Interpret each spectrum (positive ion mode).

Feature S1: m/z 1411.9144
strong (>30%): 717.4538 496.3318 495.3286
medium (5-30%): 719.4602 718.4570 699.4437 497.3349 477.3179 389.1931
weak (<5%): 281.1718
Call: Best ion formula, uncertain: C78H132NaO20+. tR 18.2 min.

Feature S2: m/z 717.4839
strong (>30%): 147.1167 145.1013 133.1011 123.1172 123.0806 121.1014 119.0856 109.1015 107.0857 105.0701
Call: By mass alone: 147.1167 C11H15+, 145.1013 C11H13+, 133.1011 C10H13+, 123.1172 C9H15+, 121.1014 C9H13+, 119.0856 C9H11+, 109.1015 C8H13+, 107.0857 C8H11+, 105.0701 C8H9+. Ranked ion formulas (unconfirmed): C44H65N2O6+ 0.13. tR 18.3 min.

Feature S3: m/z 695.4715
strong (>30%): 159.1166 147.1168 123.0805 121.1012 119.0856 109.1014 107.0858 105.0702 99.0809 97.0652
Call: By mass alone: 147.1168 C11H15+, 121.1012 C9H13+, 119.0856 C9H11+, 109.1014 C8H13+, 107.0858 C8H11+, 105.0702 C8H9+, 99.0809 C6H11O+, 97.0652 C6H9O+. tR 18.3 min.

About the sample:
Sample origin: Theonella swinhoei
Instrument: Q Exactive
Preparation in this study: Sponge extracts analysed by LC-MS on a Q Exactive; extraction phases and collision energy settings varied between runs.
Material: sponge tissue
Title: Theonella swinhoei (white chemotype)
